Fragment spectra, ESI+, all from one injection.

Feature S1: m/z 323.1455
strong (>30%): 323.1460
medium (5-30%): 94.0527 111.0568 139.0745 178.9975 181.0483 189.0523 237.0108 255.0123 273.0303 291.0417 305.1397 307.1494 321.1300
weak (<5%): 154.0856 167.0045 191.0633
Ion formula probably C15H24NaO6+. This scan alone may not settle the call. RT = 3.1 min

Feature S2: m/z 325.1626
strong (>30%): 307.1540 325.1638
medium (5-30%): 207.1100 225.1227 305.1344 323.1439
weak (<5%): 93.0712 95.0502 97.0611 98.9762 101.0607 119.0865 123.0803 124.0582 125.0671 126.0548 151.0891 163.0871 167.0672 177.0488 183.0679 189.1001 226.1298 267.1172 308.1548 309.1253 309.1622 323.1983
Small ions: 126.0548 C6H8NO2+, 123.0803 C8H11O+. RT = 3.3 min

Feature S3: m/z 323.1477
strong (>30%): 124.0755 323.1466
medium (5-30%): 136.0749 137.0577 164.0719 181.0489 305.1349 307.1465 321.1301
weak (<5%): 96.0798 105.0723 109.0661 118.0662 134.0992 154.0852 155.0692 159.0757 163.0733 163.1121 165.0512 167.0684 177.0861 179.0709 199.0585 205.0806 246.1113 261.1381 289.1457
Small ions: 159.0757 C6H11N2O3+, 124.0755 C7H10NO+, 96.0798 C6H10N+. RT = 3.5 min

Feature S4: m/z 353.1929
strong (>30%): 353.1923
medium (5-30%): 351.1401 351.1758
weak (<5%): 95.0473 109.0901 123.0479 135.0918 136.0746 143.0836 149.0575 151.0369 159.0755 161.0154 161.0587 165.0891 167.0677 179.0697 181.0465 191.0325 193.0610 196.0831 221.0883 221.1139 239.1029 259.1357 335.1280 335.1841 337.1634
Ion formula probably C17H30NaO6+. This scan alone may not settle the call. RT = 3.5 min

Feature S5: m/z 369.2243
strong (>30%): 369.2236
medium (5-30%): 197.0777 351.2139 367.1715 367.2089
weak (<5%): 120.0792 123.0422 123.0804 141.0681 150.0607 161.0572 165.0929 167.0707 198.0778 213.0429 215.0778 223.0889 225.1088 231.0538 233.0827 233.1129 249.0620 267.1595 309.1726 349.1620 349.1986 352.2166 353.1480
Likely formula C18H34O6 ([M+Na]+, ion C18H34NaO6+). RT = 3.6 min

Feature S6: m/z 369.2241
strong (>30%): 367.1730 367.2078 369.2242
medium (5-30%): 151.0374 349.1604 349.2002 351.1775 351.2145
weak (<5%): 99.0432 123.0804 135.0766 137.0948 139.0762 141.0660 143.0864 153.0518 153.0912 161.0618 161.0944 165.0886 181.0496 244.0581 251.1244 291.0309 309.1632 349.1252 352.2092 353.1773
Likely formula C18H34O6 ([M+Na]+, ion C18H34NaO6+). RT = 3.8 min

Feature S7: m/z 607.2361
strong (>30%): 445.1831 [C22H30NaO8+ (loss of C6H10O5)] 607.2349 [C28H40NaO13+ (precursor)]
medium (5-30%): 189.0514 [C9H10NaO3+] 267.1562 [C13H24NaO4+] 291.1196 [C14H20NaO5+] 307.1526 [C17H23O5+] 367.1732 [C19H27O7+] 444.1751 [C22H29NaO8+•] 446.1848 605.2202
weak (<5%): 181.0496 [C9H9O4+] 190.0580 281.1328 [C22H17+] 293.1317 [C23H17+] 321.1301 [C15H22NaO6+] 323.1463 [C15H24NaO6+] 337.1284 [C17H21O7+] 337.1591 339.1408 [C15H24NaO7+] 339.1757 [C16H28NaO6+] 341.1916 [C16H30NaO6+] 351.1761 [C17H28NaO6+] 353.1930 [C17H30NaO6+] 363.1415 365.1536 365.1930 [C18H30NaO6+] 367.2063 429.1570 [C14H30NaO13+ (loss of C14H10)]
Likely formula C28H40O13 ([M+Na]+, ion C28H40NaO13+). This scan alone may not settle the call. RT = 3.8 min.
Candidates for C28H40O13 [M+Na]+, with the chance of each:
33% COc1cc(CC(CO)C(CO)Cc2cc(OC)c(OC3OC(CO)C(O)C(O)C3O)c(OC)c2)cc(OC)c1O
15% COc1cc(CC(CO)C(COC2OC(CO)C(O)C(O)C2O)Cc2cc(OC)c(O)c(OC)c2)cc(OC)c1O
3% COCC(Cc1cc(OC)c(O)c(OC)c1)C(COC1OC(CO)C(O)C(O)C1O)Cc1cc(O)c(O)c(OC)c1
49% none of these

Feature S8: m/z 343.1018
strong (>30%): 181.0490 [C9H9O4+ (loss of C6H10O5)] 341.1920
medium (5-30%): 95.0498 [C6H7O+] 107.0845 [C8H11+] 109.0650 [C7H9O+] 123.0434 [C7H7O2+] 123.0798 [C8H11O+] 135.0812 140.0460 [C7H8O3+•] 153.0536 [C8H9O3+ (loss of C7H10O6)] 182.0508 323.1817 341.1560
weak (<5%): 93.0698 97.0281 119.0860 [C9H11+] 133.0643 137.0945 147.0761 151.0383 [C8H7O3+ (loss of C7H12O6)] 153.0895 163.0792 163.1106 [C11H15O+ (loss of C4H4O8)] 165.0905 167.0903 177.1272 189.0872 323.1441
Likely formula C15H18O9 ([M+H]+, ion C15H19O9+). RT = 3.8 min

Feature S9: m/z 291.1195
strong (>30%): 109.1012 [C8H13+ (loss of C6H7NaO5)] 155.1055 [C9H15O2+ (loss of C5H5NaO3)] 291.1188 [C14H20NaO5+ (precursor)]
medium (5-30%): 99.0443 [C5H7O2+ (loss of C9H13NaO3)] 137.0938 [C7H14NaO+ (loss of C7H6O4)] 165.0882 [C8H14NaO2+ (loss of C6H6O3)] 169.0842 173.1178 215.0667 [C11H12NaO3+ (loss of C3H8O2)]
weak (<5%): 67.0564 91.0535 [C7H7+] 93.0706 95.0856 [C7H11+ (loss of C7H9NaO5)] 105.0705 [C8H9+ (loss of C6H11NaO5)] 107.0874 111.0803 [C7H11O+ (loss of C7H9NaO4)] 119.0855 [C9H11+ (loss of C5H9NaO5)] 125.0574 [C5H10NaO2+ (loss of C9H10O3)] 151.0739 [C9H11O2+ (loss of C5H9NaO3)] 152.0705 166.0789 181.0469 [C7H10NaO4+ (loss of C7H10O)] 183.1200 194.0926 [C11H14O3+•] 195.0861 199.0758 211.0737 231.0989 [C12H16NaO3+ (loss of C2H4O2)]
Ion formula probably C14H20NaO5+. This scan alone may not settle the call. RT = 3.8 min.
Candidates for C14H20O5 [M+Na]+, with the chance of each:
22% CCCCCc1oc(CCC(=O)O)c(C(=O)O)c1C
3% 3,4-dimethyl-5-carboxyethyl-2-furanpentanoic acid, Cc1c(CCCCC(=O)O)oc(CCC(=O)O)c1C
75% none of these

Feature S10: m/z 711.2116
strong (>30%): 291.1210 [C16H19O5+] 353.1940 [C19H29O6+] 367.1736 [C19H27O7+] 367.2046 [C27H27O+] 369.2233 [C18H34NaO6+] 383.2032 [C18H32NaO7+] 549.1588 [C26H29O13+ (loss of C4H11NaO5)] 711.2099 [C30H40NaO18+ (precursor)]
medium (5-30%): 181.0474 [C7H10NaO4+] 249.1100 [C12H18NaO4+] 323.1436 335.1427 [C25H19O+] 351.1756 [C17H28NaO6+] 353.1555 [C16H26NaO7+] 354.2000 365.1926 [C18H30NaO6+] 368.1762 370.2260 381.1913 383.1654 [C17H28NaO8+] 385.2199 397.1900 397.2159 409.1864 409.2184 [C20H34NaO7+] 411.2017 [C21H31O8+] 445.1456 [C21H26NaO9+] 550.1649
Likely formula C30H40O18 ([M+Na]+, ion C30H40NaO18+). This scan alone may not settle the call. RT = 3.8 min.
Candidates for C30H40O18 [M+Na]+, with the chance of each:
10% COc1cc(OC2OC(COC(=O)c3cc(OC)c(OC4OC(CO)C(O)C(O)C4O)c(OC)c3)C(O)C(O)C2O)cc(OC)c1OC (in silico)
8% COc1cc(C(=O)OCC2OC(Oc3c(OC)cc(CO)cc3OC)C(O)C(O)C2O)cc(OC)c1OC1OC(CO)C(O)C(O)C1O (in silico)
82% none of these

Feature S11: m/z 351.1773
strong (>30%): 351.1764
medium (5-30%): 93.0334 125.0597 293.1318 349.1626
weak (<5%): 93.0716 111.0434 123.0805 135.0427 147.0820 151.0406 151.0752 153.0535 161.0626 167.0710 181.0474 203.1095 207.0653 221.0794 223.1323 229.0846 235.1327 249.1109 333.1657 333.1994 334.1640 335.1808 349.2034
Precursor loses H2O to 333.1657. Small ions: 151.0752 C9H11O2+, 125.0597 C7H9O2+, 123.0805 C8H11O+, 93.0334 C6H5O+. RT = 3.8 min

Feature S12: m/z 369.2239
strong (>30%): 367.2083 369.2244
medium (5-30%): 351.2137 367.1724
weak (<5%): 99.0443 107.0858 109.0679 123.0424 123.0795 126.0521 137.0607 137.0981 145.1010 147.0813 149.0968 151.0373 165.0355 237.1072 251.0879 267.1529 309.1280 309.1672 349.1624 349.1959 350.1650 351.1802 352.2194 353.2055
Likely formula C18H34O6 ([M+Na]+, ion C18H34NaO6+). RT = 3.8 min

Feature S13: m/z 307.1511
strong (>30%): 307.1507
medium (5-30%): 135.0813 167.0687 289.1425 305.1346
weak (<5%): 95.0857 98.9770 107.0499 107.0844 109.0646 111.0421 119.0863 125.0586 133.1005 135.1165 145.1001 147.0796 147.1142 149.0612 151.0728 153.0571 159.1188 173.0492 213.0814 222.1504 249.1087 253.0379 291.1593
Ion formula probably C15H24NaO5+. RT = 3.8 min

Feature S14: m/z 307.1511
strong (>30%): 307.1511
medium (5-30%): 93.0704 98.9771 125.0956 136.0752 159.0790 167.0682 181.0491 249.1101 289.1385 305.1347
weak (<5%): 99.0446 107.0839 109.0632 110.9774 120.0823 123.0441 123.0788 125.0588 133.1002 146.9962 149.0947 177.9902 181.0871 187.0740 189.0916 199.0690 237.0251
Small ions: 136.0752 C8H10NO+, 133.1002 C10H13+, 125.0956 C8H13O+, 123.0441 C7H7O2+. RT = 3.9 min

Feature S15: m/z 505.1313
strong (>30%): 505.1313 [C22H26NaO12+ (precursor)]
medium (5-30%): 162.0285 [C7H7NaO3+•] 181.0494 [C9H9O4+] 267.1614 285.1313 [C14H21O6+] 365.0826 [C15H18NaO9+ (loss of C7H8O3)]
weak (<5%): 93.0703 [C7H9+] 121.0998 123.0792 [C8H11O+] 133.1004 [C10H13+] 137.0951 [C9H13O+] 139.0770 149.0955 [C10H13O+] 151.0375 163.0349 177.1634 [C13H21+] 182.0509 191.1433 [C13H19O+] 195.1731 209.1531 [C13H21O2+] 220.0336 [C9H9NaO5+•] 223.0960 [C12H15O4+] 249.1092 [C12H18NaO4+] 265.1419 [C15H21O4+] 301.0959 307.1534 [C17H23O5+ (loss of C5H3NaO7)] 319.1081 503.1198
Ion formula probably C22H26NaO12+. RT = 3.9 min.
Candidates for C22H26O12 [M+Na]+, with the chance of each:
19% 4-Hydroxy-2-methoxyphenol 1-O-(6-O-syringoyl)glucoside, COc1cc(O)ccc1OC1OC(COC(=O)c2cc(OC)c(O)c(OC)c2)C(O)C(O)C1O
12% COc1cc(OC2OC(COC(=O)c3cc(OC)c(O)c(OC)c3)C(O)C(O)C2O)ccc1O
69% none of these

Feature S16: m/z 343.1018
strong (>30%): 181.0486 [C9H9O4+ (loss of C6H10O5)]
medium (5-30%): 123.0441 [C7H7O2+] 137.0602 [C8H9O2+] 140.0461 [C7H8O3+•] 149.0930 153.0543 [C8H9O3+ (loss of C7H10O6)] 177.0900 [C11H13O2+ (loss of C4H6O7)] 182.0520 225.1099 226.1141 267.1567 341.1925
weak (<5%): 95.0488 99.0427 107.0864 109.0650 123.0812 129.0693 [C10H9+] 131.0852 135.0810 [C9H11O+] 151.0390 151.1106 155.0692 [C8H11O3+ (loss of C7H8O6)] 189.0904 245.0683 267.1257 268.1606 341.1577
Tentatively COc1cc(C(=O)OCC2OC(O)C(O)C(O)C2O)cc(OC)c1O or a related isomer (C15H20O10, [M+H-H2O]+). RT = 3.9 min.
Candidates, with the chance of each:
43% COc1cc(C(=O)OCC2OC(O)C(O)C(O)C2O)cc(OC)c1O as [M+H-H2O]+
6% Benzoic acid + 1O, 2MeO, O-Hex, COc1cc(C(=O)OC2OC(CO)C(O)C(O)C2O)cc(OC)c1O as [M+H-H2O]+
5% COc1cc(C(=O)OC2C(O)OC(CO)C(O)C2O)cc(OC)c1O as [M+H-H2O]+
5% COc1cc(C(=O)OC2C(O)C(O)OC(CO)C2O)cc(OC)c1O as [M+H-H2O]+ (in silico)
3% COc1cc2cc(OC)c1OC1OC(COC2=O)C(O)C(O)C1O as [M+H]+
38% none of these

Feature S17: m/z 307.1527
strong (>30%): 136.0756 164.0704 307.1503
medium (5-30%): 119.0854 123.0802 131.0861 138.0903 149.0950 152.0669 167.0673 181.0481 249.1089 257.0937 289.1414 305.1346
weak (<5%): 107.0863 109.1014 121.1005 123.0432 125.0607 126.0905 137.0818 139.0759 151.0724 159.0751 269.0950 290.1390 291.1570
Precursor loses H2O to 289.1414. Small ions: 136.0756 C8H10NO+, 123.0802 C8H11O+, 121.1005 C9H13+, 119.0854 C9H11+, 109.1014 C8H13+. RT = 3.9 min

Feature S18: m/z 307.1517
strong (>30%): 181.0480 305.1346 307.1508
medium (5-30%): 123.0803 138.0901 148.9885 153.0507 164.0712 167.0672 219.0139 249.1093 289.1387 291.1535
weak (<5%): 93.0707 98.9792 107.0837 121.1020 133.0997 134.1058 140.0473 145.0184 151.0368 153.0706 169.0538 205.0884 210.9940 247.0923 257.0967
Ion formula probably C15H24NaO5+. This scan alone may not settle the call. RT = 3.9 min

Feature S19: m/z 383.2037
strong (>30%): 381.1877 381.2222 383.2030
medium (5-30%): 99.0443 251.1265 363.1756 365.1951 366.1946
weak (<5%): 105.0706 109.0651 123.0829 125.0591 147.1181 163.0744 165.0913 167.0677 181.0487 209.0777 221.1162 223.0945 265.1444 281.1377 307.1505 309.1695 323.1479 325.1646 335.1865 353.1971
Small ions: 125.0591 C7H9O2+, 109.0651 C7H9O+, 99.0443 C5H7O2+. RT = 4.0 min

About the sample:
Species: Homo sapiens
Instrument: maXis
Study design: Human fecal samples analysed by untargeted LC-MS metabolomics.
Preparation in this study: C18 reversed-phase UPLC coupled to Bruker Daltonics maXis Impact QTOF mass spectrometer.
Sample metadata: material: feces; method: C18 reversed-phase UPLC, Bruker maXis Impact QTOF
Data set: ONR - Human- QTOF
